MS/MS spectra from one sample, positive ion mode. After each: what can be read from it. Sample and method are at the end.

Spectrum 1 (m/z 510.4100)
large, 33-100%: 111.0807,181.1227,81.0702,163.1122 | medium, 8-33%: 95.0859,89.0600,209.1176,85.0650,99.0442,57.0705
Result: Small ions: 95.0859 C7H11+, 89.0600 C4H9O2+, 81.0702 C6H9+, 57.0705 C4H9+. Often a marker: 89.0600 (polyethylene glycol unit); isomers are possible. No confident formula. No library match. RT 6.0 min.

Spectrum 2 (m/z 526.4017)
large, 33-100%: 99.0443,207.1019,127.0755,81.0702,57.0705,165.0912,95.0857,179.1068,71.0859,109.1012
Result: Small ions: 109.1012 C8H13+, 95.0857 C7H11+, 81.0702 C6H9+, 71.0859 C5H11+, 57.0705 C4H9+. No confident formula. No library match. RT 6.0 min.

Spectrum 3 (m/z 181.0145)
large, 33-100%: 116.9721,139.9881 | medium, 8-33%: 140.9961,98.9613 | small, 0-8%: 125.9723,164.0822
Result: Likely inorganic or metal-containing ion. Estimated probability 0.80. RT 6.0 min.

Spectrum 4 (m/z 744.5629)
large, 33-100%: 227.1282 [C12H19O4+],125.0963 [C8H13O+],189.1122 [C9H17O4+],97.1013 [C7H13+],397.2224 [C21H33O7+] | medium, 8-33%: 415.2338 [C21H35O8+],539.4315 [C32H59O6+],81.0701 [C6H9+],83.0858 [C6H11+],107.0854 [C8H11+]
Result: Best ion formula, uncertain: C41H78NO10+. RT 6.0 min.

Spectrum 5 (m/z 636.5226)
large, 33-100%: 395.3681,413.3784 [C29H49O+] | medium, 8-33%: 159.1173 [C12H15+],189.1124 [C9H17O4+],396.3709,95.0856 [C7H11+],81.0703 [C6H9+],414.3808,105.0700 [C8H9+],97.1014 [C7H13+]
Result: Best ion formula, uncertain: C38H70NO6+. Estimated probability 0.81. RT 6.0 min.

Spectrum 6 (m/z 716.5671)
large, 33-100%: 264.2686 [C18H34N+] | medium, 8-33%: 252.2687 [C17H34N+],265.2722,518.4930 [C34H64NO2+] | small, 0-8%: 536.5052 [C34H66NO3+],282.2793 [C18H36NO+],519.4969,81.0702 [C6H9+]
Result: Likely the lipid HexCer 34:1;O3 (C40H77NO9, [M+H]+). Estimated probability 0.73. RT 6.0 min.

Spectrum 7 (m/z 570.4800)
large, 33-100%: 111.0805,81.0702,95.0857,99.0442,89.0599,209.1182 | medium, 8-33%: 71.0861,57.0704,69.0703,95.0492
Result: Small ions: 95.0857 C7H11+, 89.0599 C4H9O2+, 81.0702 C6H9+, 71.0861 C5H11+, 69.0703 C5H9+, 57.0704 C4H9+. Often a marker: 89.0599 (polyethylene glycol unit); isomers are possible. No confident formula. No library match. RT 6.0 min.

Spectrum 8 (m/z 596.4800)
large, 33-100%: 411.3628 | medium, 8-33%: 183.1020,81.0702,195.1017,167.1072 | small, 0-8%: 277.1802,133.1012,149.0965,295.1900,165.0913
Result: Small ions: 133.1012 C10H13+, 81.0702 C6H9+. Candidate ion formulas, none certain: C35H67NO4P+ 0.17. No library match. RT 6.1 min.

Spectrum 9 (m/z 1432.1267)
large, 33-100%: 264.2687 [C18H34N+] | medium, 8-33%: 265.2723,252.2687 [C17H34N+],518.4941 [C34H64NO2+],536.5040 | small, 0-8%: 282.2789 [C18H36NO+],519.4976,537.5072,698.5591,272.2585 [C16H34NO2+]
Result: Best ion formula, uncertain: C80H155N2O18+. Estimated probability 0.54. RT 6.1 min.

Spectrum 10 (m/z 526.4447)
large, 33-100%: 179.1070 [C11H15O2+],119.0858 [C9H11+],81.0702 [C6H9+],137.0965 [C9H13O+],133.1015 [C10H13+],264.2687 [C18H34N+],95.0857 [C7H11+],197.1174 [C11H17O3+] | medium, 8-33%: 141.0549 [C7H9O3+],99.0440 [C5H7O2+]
Result: Best ion formula, uncertain: C31H60NO5+. Estimated probability 0.56. RT 6.1 min.

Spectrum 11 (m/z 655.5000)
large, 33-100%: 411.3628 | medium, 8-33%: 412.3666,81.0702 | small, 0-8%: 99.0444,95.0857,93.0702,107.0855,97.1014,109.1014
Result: Small ions: 95.0857 C7H11+, 93.0702 C7H9+, 81.0702 C6H9+. No confident formula. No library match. RT 6.1 min.

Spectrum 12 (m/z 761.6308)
large, 33-100%: 264.2686 [C18H34N+],59.0497 [C3H7O+] | medium, 8-33%: 252.2686 [C17H34N+],265.2723,518.4948,57.0341 [C3H5O+],117.0910 [C6H13O2+],536.5049 [C34H66NO3+],87.0445 [C4H7O2+],184.0730 [C9H12O4+•]
Result: Tentatively the lipid HexCer 36:1;O3 (C42H81NO9, [M+NH4]+). Estimated probability 0.53. RT 6.1 min.

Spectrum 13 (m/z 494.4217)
large, 33-100%: 99.0442 [C5H7O2+],133.1014 [C10H13+],193.1226 [C12H17O2+],175.1120 [C12H15O+] | medium, 8-33%: 105.0701 [C8H9+],147.1171 [C11H15+],55.0549 [C4H7+],157.1015 [C12H13+],119.0858 [C9H11+],101.0599 [C5H9O2+]
Result: Ion C30H56NO4+, likely [M+NH4]+ of C30H52O4; structure open. Estimated probability 0.81. RT 6.1 min.

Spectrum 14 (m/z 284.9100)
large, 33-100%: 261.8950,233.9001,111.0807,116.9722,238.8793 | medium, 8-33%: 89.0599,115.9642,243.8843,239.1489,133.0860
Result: Likely inorganic or metal-containing ion. Estimated probability 0.80. RT 6.1 min.

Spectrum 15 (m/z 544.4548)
large, 33-100%: 193.1226 [C12H17O2+] | medium, 8-33%: 81.0702 [C6H9+],175.1120 [C12H15O+],149.0964 [C10H13O+],85.0650 [C5H9O+],147.1167 [C11H15+],109.0651 [C7H9O+],113.0602 [C6H9O2+],194.1260,95.0857 [C7H11+]
Result: Ion C31H62NO6+, likely [M+NH4]+ of C31H58O6; structure open. Estimated probability 0.77. RT 6.1 min.

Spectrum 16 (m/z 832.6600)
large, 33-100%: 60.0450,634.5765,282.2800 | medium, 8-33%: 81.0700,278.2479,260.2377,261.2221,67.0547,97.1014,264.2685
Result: Small ions: 97.1014 C7H13+, 81.0700 C6H9+, 67.0547 C5H7+, 60.0450 C2H6NO+. No confident formula. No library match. RT 6.1 min.

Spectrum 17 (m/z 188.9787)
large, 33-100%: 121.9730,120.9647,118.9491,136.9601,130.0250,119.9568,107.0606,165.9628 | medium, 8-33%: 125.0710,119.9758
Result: Likely inorganic or metal-containing ion. Estimated probability 0.80. RT 6.1 min.

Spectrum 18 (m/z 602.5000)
large, 33-100%: 227.1281 [C12H19O4+],189.1124 [C9H17O4+],245.1385 [C12H21O5+],71.0859 [C5H11+],57.0706 [C4H9+],125.0963 [C8H13O+],567.4662 [C34H63O6+],411.3604,97.1012 [C7H13+],317.1722
Result: Best ion formula, uncertain: C34H68NO7+. RT 6.2 min.

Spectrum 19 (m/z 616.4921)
large, 33-100%: 395.3680 [C29H47+],396.3712 | medium, 8-33%: 81.0702 [C6H9+],145.1013 [C11H13+],159.1171 [C12H15+],133.1015 [C10H13+],311.2930 [C20H39O2+],57.0703 [C4H9+],95.0855 [C7H11+],310.2816
Result: Best ion formula, uncertain: C38H66NO5+. This ion alone may not settle the call. Estimated probability 0.63. RT 6.2 min.

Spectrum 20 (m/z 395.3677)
large, 33-100%: 395.3693 [C29H47+ precursor],81.0701 [C6H9+],145.1013 [C11H13+],159.1171 [C12H15+],133.1013 [C10H13+],147.1171 [C11H15+],95.0857 [C7H11+],57.0704 [C4H9+] | medium, 8-33%: 71.0860 [C5H11+],83.0857 [C6H11+]
Result: Ion C29H47+, likely [M+H-2H2O]+ of C29H50O2; structure open. Class: Steroids and steroid derivatives. Estimated probability 0.86. RT 6.2 min.

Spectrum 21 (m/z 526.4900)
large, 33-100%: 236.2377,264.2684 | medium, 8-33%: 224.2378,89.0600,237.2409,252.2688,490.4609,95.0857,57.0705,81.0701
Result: Small ions: 95.0857 C7H11+, 89.0600 C4H9O2+, 81.0701 C6H9+, 57.0705 C4H9+. Often a marker: 89.0600 (polyethylene glycol unit); isomers are possible. No confident formula. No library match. RT 6.2 min.

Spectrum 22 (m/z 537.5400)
large, 33-100%: 282.2784 [C18H36NO+],264.2685 [C18H34N+] | medium, 8-33%: 281.2951 [C18H37N2+],299.3056 [C18H39N2O+],283.2823,252.2696 [C17H34N+] | small, 0-8%: 537.5364 [C34H69N2O2+ precursor],265.2713,95.0856 [C7H11+],60.0450 [C2H6NO+]
Result: Best ion formula, uncertain: C34H69N2O2+. Estimated probability 0.63. RT 6.2 min.
Possible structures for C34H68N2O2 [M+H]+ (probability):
- N-[2-(hexadecanoylamino)ethyl]hexadecanamide, CCCCCCCCCCCCCCCC(=O)NCCNC(=O)CCCCCCCCCCCCCCC: 0.33
- N-(2-aminoethyl)-N-hexadecanoylhexadecanamide, CCCCCCCCCCCCCCCC(=O)N(CCN)C(=O)CCCCCCCCCCCCCCC: 0.04
- not listed: 0.63

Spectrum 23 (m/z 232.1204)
large, 33-100%: 150.0664 [C7H8N3O+],232.1202 [C11H14N5O+ precursor],83.0606 [C4H7N2+] | medium, 8-33%: 148.0871 [C8H10N3+],167.9623,107.0604 [C6H7N2+],123.9725,130.0249 | small, 0-8%: 190.0972 [C10H12N3O+],120.9492
Result: Ion C11H14N5O+, likely [M+H]+ of C11H13N5O; structure open. Estimated probability 0.84. RT 6.2 min.

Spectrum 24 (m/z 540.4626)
large, 33-100%: 99.0442 [C5H7O2+],211.1331 [C12H19O3+],193.1224 [C12H17O2+],175.1119 [C12H15O+],133.1013 [C10H13+],101.0598 [C5H9O2+],113.0598 [C6H9O2+] | medium, 8-33%: 85.0650 [C5H9O+],129.0547 [C6H9O3+],147.1169 [C11H15+]
Result: Best ion formula, uncertain: C32H62NO5+. Estimated probability 0.58. RT 6.2 min.

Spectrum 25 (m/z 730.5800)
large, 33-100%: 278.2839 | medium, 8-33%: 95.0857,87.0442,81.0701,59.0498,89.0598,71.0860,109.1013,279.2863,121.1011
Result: Small ions: 121.1011 C9H13+, 109.1013 C8H13+, 95.0857 C7H11+, 89.0598 C4H9O2+, 87.0442 C4H7O2+, 81.0701 C6H9+, 71.0860 C5H11+, 59.0498 C3H7O+. Often a marker: 89.0598 (polyethylene glycol unit); isomers are possible. Candidate ion formulas, none certain: C41H80NO9+ 0.27; C48H76NO4+ 0.11. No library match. RT 6.2 min.

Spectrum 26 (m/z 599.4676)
large, 33-100%: 411.3627 [C29H47O+] | medium, 8-33%: 412.3661,81.0702 [C6H9+]
Result: Ion C38H63O5+, likely [M+H]+ of C38H62O5; structure open. Class: Steroids and steroid derivatives. Estimated probability 0.79. RT 6.2 min.
Possible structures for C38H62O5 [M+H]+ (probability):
- CCC(CCC(C)C1CCC2C3C(=O)C=C4CC(OC(=O)CCCCCCCC(=O)O)CCC4(C)C3CCC12C)C(C)C (in silico): 0.13
- CCCCCCCCCCCCC=CC12C(=O)OC3(C)OC4(C)OC(=O)C(=CC1CCCCCCCCCCCC)C4C32: 0.06
- not listed: 0.81

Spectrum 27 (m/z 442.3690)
large, 33-100%: 84.0810 [C5H10N+],442.3678 [C29H48NO2+ precursor] | medium, 8-33%: 95.0857 [C7H11+],81.0702 [C6H9+],62.0606 [C2H8NO+],109.1013 [C8H13+],83.0856 [C6H11+],97.1016 [C7H13+],67.0547 [C5H7+],384.3267 [C26H42NO+]
Result: Ion C29H48NO2+, likely [M+H]+ of C29H47NO2; structure open. This scan alone may not settle the call. Estimated probability 0.76. RT 6.2 min.
Possible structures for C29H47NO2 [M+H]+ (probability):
- COC1CCC2(C)C(CCC3C4CCC5(CC(C)=C4CC32)OC2CC(C)CNC2C5C)C1: 0.12
- CC(CC1CCCCN(C)C1=O)C1CCC2C3CC=C4CC(O)CCC4(C)C3CCC12C: 0.08
- CCN1CCCC(CC(C)C2CCC3C4CC=C5CC(O)CCC5(C)C4CCC23C)C1=O: 0.05
- CC1=C2CC3C(CCC4CC(C)CCC43C)C2CCC2(C1)OC1CC(C)CN(O)C1C2C: 0.03
- not listed: 0.72

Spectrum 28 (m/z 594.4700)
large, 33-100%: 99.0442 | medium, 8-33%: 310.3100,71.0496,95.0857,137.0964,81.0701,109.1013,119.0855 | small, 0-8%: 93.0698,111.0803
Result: Small ions: 119.0855 C9H11+, 109.1013 C8H13+, 95.0857 C7H11+, 93.0698 C7H9+, 81.0701 C6H9+. Candidate ion formulas, none certain: C35H64NO6+ 0.25. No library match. RT 6.2 min.

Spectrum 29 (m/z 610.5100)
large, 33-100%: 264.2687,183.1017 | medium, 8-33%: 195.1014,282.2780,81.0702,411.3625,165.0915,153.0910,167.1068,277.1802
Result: Small ions: 81.0702 C6H9+. No confident formula. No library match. RT 6.3 min.

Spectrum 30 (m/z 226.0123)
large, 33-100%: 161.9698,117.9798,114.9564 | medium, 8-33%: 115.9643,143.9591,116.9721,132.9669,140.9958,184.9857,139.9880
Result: Likely inorganic or metal-containing ion. Estimated probability 0.80. RT 6.3 min.

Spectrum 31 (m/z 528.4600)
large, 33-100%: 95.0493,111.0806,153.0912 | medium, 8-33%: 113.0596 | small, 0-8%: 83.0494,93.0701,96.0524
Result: Small ions: 93.0701 C7H9+. Candidate ion formulas, none certain: C31H62NO5+ 0.49. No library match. RT 6.3 min.

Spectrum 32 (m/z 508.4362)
large, 33-100%: 99.0441 [C5H7O2+],133.1014 [C10H13+],193.1223 [C12H17O2+],175.1118 [C12H15O+],147.1170 [C11H15+] | medium, 8-33%: 105.0702 [C8H9+],157.1015 [C12H13+],161.0964 [C11H13O+],111.0443 [C6H7O2+],55.0548 [C4H7+]
Result: Ion C31H58NO4+, likely [M+NH4]+ of C31H54O4; structure open. This scan alone may not settle the call. Estimated probability 0.77. RT 6.3 min.

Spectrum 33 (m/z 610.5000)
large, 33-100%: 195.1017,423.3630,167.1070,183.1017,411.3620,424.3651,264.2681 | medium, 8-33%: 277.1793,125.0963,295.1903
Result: No confident formula. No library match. RT 6.3 min.

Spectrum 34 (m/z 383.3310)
large, 33-100%: 383.3314 [C27H43O+ precursor] | medium, 8-33%: 81.0702 [C6H9+],95.0857 [C7H11+],247.2426 [C18H31+] | small, 0-8%: 87.0443,135.1169 [C10H15+],163.1484 [C12H19+],109.1014 [C8H13+],161.0959 [C11H13O+],121.1013 [C9H13+]
Result: Tentatively 3,5-cholestadien-7-one, CC(C)CCCC(C)C1CCC2C3C(=O)C=C4C=CCCC4(C)C3CCC12C or a related isomer (C27H42O, [M+H]+). Class: Steroids and steroid derivatives. Estimated probability 0.51. RT 6.3 min.
Possible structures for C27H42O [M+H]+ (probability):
- 3,5-cholestadien-7-one, CC(C)CCCC(C)C1CCC2C3C(=O)C=C4C=CCCC4(C)C3CCC12C: 0.41
- CC(C)CCCC(C)C1CCC2C3=CC=C4CC(=O)CCC4(C)C3CCC21C: 0.20
- CC(C)CCCC(C)C1CCC2C3=CC(=O)C4CC=CCC4(C)C3CCC21C: 0.06
- not listed: 0.33

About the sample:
Organism or sample type: Homo sapiens
MS platform: Q Exactive
Method: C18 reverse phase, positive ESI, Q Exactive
Material: feces
Time: day 2
Extract: ethanol-water (9:1)
